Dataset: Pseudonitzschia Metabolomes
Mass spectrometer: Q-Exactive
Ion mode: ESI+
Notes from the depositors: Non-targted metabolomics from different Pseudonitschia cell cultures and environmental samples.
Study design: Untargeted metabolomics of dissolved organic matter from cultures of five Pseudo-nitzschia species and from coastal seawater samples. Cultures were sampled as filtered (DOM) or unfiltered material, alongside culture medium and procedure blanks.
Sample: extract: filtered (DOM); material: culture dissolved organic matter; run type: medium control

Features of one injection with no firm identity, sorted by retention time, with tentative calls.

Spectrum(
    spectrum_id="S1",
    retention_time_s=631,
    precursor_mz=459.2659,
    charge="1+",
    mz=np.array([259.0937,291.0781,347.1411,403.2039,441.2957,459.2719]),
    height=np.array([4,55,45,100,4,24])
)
Neutral losses: C4H8 to 403.2039. Fragment formulas: 403.2039 C23H32O4P+, 347.1411 C19H24O4P+, 291.0781 C15H16O4P+. Best ion formula, uncertain: C27H40O4P+. Estimated probability 0.54.

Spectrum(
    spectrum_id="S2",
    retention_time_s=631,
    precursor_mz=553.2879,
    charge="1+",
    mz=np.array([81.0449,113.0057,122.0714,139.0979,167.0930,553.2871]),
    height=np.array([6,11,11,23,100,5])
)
Fragments with one fitting formula: 167.0930 C7H11N4O+, 139.0979 C6H11N4+, 122.0714 C6H8N3+, 81.0449 C4H5N2+. Ranked ion formulas (unconfirmed): C26H41N4O9+ 0.11.

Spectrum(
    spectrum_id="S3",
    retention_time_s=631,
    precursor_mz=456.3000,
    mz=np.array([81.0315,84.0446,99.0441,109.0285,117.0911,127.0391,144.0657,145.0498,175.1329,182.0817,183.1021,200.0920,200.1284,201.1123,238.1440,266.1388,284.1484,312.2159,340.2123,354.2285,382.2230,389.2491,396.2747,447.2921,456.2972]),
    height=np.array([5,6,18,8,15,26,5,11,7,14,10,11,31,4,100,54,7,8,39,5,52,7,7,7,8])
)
Fragments with one fitting formula: 145.0498 C6H9O4+, 127.0391 C6H7O3+, 117.0911 C6H13O2+, 109.0285 C6H5O2+, 99.0441 C5H7O2+, 84.0446 C4H6NO+.

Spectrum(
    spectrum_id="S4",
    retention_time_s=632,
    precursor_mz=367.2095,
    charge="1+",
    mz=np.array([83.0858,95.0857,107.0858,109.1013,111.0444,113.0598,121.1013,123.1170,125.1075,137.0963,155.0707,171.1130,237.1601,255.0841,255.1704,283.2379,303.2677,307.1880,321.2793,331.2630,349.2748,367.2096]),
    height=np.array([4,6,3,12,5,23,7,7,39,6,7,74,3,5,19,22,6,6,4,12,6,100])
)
Best ion formula, uncertain: C18H32NaO6+. A better scan would help confirm this.

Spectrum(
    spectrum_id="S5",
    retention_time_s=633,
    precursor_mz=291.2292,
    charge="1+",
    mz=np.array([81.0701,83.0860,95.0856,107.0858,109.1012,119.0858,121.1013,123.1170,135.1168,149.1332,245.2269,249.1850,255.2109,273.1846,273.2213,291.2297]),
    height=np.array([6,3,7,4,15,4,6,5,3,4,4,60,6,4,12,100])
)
Best ion formula, uncertain: C17H32NaO2+. This ion alone may not settle the call.

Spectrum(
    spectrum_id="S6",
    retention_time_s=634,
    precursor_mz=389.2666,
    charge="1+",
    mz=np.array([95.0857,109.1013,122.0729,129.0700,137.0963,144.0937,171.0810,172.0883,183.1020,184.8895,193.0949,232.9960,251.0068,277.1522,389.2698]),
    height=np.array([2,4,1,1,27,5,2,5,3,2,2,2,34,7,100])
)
Assigned ions: 183.1020 C10H15O3+, 137.0963 C9H13O+, 109.1013 C8H13+. Best ion formula, uncertain: C24H37O4+.

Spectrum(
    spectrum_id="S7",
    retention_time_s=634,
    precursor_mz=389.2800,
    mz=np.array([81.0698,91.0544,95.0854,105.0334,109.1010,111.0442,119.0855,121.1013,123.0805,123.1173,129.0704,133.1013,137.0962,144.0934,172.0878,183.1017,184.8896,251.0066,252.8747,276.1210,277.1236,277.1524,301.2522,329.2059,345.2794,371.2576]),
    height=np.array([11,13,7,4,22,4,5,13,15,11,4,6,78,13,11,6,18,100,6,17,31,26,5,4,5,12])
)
Fragments with one fitting formula: 137.0962 C9H13O+, 123.1173 C9H15+, 123.0805 C8H11O+, 121.1013 C9H13+, 109.1010 C8H13+, 95.0854 C7H11+, 91.0544 C7H7+, 81.0698 C6H9+.

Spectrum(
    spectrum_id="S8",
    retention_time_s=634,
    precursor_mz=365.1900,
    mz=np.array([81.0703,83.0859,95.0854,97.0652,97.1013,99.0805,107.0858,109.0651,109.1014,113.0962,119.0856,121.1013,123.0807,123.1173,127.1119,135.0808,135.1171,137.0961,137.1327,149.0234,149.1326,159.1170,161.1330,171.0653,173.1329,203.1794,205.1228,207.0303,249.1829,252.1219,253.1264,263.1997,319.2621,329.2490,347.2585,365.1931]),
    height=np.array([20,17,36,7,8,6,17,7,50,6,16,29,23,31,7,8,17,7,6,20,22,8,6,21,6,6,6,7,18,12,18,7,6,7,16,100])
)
Fragments with one fitting formula: 171.0653 C8H11O4+, 149.1326 C11H17+, 123.1173 C9H15+, 123.0807 C8H11O+, 121.1013 C9H13+, 109.1014 C8H13+, 95.0854 C7H11+, 81.0703 C6H9+. Ranked ion formulas (unconfirmed): C19H29N2O3S+ 0.30.

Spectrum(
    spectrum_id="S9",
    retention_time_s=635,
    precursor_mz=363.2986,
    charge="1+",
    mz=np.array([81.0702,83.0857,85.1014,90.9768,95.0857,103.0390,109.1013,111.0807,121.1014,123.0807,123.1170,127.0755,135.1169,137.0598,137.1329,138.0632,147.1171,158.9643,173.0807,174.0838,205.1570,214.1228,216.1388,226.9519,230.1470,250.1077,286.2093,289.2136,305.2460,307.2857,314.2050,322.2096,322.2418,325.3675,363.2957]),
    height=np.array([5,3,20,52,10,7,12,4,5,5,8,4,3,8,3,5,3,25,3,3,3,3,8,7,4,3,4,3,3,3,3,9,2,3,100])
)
Fragments with one fitting formula: 123.1170 C9H15+, 123.0807 C8H11O+, 121.1014 C9H13+, 109.1013 C8H13+, 103.0390 C4H7O3+, 95.0857 C7H11+, 85.1014 C6H13+, 81.0702 C6H9+.

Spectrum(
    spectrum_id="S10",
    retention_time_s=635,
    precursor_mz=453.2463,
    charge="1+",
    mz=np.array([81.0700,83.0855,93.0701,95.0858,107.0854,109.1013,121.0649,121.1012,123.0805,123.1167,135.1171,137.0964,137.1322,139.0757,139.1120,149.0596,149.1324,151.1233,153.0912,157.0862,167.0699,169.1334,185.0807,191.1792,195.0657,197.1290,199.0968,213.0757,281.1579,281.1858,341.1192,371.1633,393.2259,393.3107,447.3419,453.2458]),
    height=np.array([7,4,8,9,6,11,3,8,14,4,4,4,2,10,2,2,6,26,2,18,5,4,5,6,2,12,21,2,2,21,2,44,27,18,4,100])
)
Neutral losses: C2H4O2 to 393.2259. Fragments with one fitting formula: 157.0862 C8H13O3+, 151.1233 C9H15N2+, 139.0757 C8H11O2+, 123.0805 C8H11O+, 121.1012 C9H13+, 109.1013 C8H13+, 95.0858 C7H11+, 93.0701 C7H9+.

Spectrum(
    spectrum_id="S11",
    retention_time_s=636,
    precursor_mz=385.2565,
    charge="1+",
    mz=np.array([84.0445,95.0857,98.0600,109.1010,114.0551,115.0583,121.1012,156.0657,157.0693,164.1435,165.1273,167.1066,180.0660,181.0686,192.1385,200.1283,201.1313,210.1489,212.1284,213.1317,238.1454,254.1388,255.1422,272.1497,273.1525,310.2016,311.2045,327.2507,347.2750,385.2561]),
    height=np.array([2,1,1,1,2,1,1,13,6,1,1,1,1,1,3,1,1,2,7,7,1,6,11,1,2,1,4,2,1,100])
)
Fragments with one fitting formula: 165.1273 C11H17O+, 164.1435 C11H18N+, 156.0657 C7H10NO3+, 114.0551 C5H8NO2+, 109.1010 C8H13+, 84.0445 C4H6NO+.

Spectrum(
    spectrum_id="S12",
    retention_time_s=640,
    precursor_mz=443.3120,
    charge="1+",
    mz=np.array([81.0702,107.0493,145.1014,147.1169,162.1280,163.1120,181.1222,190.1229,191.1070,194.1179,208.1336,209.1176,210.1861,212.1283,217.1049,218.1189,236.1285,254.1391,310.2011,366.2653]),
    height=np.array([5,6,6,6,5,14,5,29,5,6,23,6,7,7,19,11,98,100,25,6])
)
Fragments with one fitting formula: 163.1120 C11H15O+, 162.1280 C11H16N+, 147.1169 C11H15+, 145.1014 C11H13+, 107.0493 C7H7O+, 81.0702 C6H9+. Ranked ion formulas (unconfirmed): C23H43N2O6+ 0.62.

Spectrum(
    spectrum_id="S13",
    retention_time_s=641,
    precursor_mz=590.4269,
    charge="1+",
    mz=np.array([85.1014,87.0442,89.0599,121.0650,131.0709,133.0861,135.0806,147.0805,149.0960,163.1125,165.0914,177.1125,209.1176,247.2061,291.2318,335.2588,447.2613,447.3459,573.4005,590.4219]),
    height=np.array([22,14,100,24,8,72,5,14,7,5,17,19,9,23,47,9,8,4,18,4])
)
Neutral losses: NH3 to 573.4005. Assigned ions: 291.2318 C19H31O2+, 247.2061 C17H27O+, 121.0650 C8H9O+, 85.1014 C6H13+. [M+NH4]+ of C31H56O9; a weak lead is CCCCCCCCCc1ccc(OCCOCCOCCOCCOCCOCCOCCOCCO)cc1 or something close to it. Likely class: Phenol ethers. Estimated probability 0.52.
Ranked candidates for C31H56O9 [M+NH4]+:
CCCCCCCCCc1ccc(OCCOCCOCCOCCOCCOCCOCCOCCO)cc1 30%
CCCCCCC(C)(C)c1ccc(OCCOCCOCCOCCOCCOCCOCCOCCO)cc1 20%
not listed 50%

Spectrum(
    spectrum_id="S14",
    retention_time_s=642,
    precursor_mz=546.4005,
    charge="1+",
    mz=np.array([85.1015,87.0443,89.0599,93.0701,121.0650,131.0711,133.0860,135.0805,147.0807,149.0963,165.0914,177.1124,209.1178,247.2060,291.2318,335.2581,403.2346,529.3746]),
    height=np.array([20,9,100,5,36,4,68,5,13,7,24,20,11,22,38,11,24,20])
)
Neutral losses: NH3 to 529.3746. [M+NH4]+ of C29H52O8; a weak lead is CCCCCCCCCc1ccc(OCCOCCOCCOCCOCCOCCOCCO)cc1 or something close to it. Likely class: Benzene and substituted derivatives. Estimated probability 0.52.
Ranked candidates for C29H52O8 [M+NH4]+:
CCCCCCCCCc1ccc(OCCOCCOCCOCCOCCOCCOCCO)cc1 22%
CCCCCCC(C)(C)c1ccc(OCCOCCOCCOCCOCCOCCOCCO)cc1 18%
not listed 60%

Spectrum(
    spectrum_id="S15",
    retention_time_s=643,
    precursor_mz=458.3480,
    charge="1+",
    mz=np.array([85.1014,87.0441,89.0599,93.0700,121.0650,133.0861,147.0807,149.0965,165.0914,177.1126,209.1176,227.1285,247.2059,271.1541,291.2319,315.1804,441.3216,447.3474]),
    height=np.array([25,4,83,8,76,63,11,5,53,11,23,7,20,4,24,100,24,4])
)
Neutral losses: NH3 to 441.3216. [M+NH4]+ of C25H44O6; a weak lead is CCCCCCCCCc1ccc(OCCOCCOCCOCCOCCO)cc1 or something close to it. Estimated probability 0.51.
Ranked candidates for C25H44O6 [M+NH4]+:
CCCCCCC(C)(C)c1ccc(OCCOCCOCCOCCOCCO)cc1 28%
CCCCCCCCCc1ccc(OCCOCCOCCOCCOCCO)cc1 14%
not listed 58%

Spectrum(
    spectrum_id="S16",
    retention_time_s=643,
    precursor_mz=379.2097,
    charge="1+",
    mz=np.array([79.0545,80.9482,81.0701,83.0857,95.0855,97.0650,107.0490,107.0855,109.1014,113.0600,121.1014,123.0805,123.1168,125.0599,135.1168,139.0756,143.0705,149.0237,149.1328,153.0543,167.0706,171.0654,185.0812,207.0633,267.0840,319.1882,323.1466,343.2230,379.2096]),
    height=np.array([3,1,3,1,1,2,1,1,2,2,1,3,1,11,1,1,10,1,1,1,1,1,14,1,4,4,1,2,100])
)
Neutral losses: C2H4O2 to 319.1882. Peaks explained: 185.0812 C9H13O4+, 143.0705 C7H11O3+, 125.0599 C7H9O2+. Likely formula C19H32O6 ([M+Na]+, ion C19H32NaO6+). Estimated probability 0.74.
